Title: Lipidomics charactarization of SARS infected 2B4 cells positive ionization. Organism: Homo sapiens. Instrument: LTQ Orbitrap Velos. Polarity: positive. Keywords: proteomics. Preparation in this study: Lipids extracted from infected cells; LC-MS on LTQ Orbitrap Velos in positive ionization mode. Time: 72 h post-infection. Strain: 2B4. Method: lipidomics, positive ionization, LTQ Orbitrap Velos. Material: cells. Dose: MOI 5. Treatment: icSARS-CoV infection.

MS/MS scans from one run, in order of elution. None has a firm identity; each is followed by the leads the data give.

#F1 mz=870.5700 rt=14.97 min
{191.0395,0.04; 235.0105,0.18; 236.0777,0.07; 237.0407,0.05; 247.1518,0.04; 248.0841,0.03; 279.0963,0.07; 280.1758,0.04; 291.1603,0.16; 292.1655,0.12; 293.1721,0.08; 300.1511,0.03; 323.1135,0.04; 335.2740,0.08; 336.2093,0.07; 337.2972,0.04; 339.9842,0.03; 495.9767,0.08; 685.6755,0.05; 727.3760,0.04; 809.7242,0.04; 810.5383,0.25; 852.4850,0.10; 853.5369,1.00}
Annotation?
Tentative composition C43H82NO16+. What was isolated is the M+2 isotope of that ion. Confidence 0.63.

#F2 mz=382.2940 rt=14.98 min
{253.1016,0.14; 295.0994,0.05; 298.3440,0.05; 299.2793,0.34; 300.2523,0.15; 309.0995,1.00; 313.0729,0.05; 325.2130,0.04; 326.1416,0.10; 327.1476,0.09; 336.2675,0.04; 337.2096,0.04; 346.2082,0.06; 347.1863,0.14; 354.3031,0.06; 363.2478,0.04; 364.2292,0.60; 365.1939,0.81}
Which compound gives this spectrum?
Tentative composition C22H40NO4+. Some main peaks are unassigned, so the spectrum may be mixed.

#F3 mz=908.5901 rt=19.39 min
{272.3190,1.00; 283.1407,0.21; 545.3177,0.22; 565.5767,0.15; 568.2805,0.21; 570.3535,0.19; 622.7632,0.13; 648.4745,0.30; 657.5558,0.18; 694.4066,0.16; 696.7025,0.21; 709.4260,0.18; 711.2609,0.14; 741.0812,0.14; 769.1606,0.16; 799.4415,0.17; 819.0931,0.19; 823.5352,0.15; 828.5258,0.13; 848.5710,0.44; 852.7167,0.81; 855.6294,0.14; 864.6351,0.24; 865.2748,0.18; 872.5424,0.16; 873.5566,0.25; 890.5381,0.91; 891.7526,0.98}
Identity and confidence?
Neutral losses: H2O + NH3 to 873.5566, C2H4O2 to 848.5710.

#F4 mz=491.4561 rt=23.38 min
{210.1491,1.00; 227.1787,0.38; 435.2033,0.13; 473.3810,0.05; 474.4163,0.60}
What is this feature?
Formula candidates: C31H59N2O2+ (69% of fragment height). Top candidate: [M+H]+ of C31H58N2O2. Assuming C31H59N2O2+: peaks explained: 227.1787 C17H23+, 210.1491 C12H20NO2+.

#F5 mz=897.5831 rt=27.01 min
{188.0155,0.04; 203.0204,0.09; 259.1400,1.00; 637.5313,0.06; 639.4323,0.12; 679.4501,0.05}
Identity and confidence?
Tentative composition C49H86O12P+. Another ion of the same compound would help confirm this. Some main peaks are unassigned, so the spectrum may be mixed.

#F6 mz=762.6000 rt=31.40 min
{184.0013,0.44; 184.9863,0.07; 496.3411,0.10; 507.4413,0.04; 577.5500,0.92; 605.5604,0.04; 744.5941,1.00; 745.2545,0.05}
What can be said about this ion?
Tentative composition C42H85NO8P+. A better scan would help confirm this.

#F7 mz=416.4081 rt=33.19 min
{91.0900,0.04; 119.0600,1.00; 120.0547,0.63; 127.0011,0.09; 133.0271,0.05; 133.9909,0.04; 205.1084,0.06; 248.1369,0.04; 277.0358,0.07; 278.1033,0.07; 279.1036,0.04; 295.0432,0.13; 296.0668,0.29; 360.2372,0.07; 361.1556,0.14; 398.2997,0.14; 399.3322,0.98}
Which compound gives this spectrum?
By mass alone: 120.0547 C6H6N3+, 119.0600 C7H7N2+.

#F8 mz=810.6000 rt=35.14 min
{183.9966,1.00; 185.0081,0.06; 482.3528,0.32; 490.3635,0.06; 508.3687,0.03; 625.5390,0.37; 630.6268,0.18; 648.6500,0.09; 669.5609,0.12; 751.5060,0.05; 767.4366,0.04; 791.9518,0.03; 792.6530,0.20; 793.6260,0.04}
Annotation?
Tentative composition C46H85NO8P+. A better scan would help confirm this. Some main peaks are unassigned, so the spectrum may be mixed.

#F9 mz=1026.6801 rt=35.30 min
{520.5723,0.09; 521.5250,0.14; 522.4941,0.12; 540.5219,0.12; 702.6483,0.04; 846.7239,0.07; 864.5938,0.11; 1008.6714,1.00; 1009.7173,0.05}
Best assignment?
Tentative composition C52H98NO18+. What was isolated is the M+2 isotope of that ion.

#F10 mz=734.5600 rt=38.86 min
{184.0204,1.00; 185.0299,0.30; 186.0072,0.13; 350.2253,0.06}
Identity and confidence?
Formula candidates: C40H80NO8S+ (95% of fragment height).

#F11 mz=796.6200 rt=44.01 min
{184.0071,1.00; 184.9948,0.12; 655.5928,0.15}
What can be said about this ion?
Tentative composition C46H87NO7P+. Confidence 0.50.

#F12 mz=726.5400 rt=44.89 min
{337.2618,0.08; 362.2660,0.05; 363.2704,0.36; 364.2406,1.00; 365.2300,0.18; 366.2448,0.09; 388.2364,0.10; 390.2514,0.36; 585.5223,0.44 C39H69O3+ (loss of C2H8NO4P); 708.5642,0.24}
What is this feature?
Tentative composition C41H77NO7P+. Likely class: Glycerophospholipids. Confidence 0.57.

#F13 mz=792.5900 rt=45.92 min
{184.0402,0.41; 607.6205,0.05; 650.6222,0.12 C45H80NO+ (loss of CH3O6P); 651.5720,1.00 C44H75O3+ (loss of C2H8NO4P); 652.3638,0.04; 733.5530,0.03; 748.5574,0.10; 749.5408,0.06}
Identity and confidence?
Tentative composition C46H83NO7P+. Confidence 0.58.

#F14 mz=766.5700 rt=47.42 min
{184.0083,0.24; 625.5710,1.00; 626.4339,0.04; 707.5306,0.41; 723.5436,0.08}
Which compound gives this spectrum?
Tentative composition C44H81NO7P+. A better scan would help confirm this. Confidence 0.82.

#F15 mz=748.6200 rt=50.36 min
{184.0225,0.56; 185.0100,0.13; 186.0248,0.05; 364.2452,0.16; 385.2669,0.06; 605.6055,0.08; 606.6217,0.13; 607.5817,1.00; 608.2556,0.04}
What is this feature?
Tentative composition C42H87NO7P+. This spectrum alone may not be enough to confirm it. Confidence 0.51.
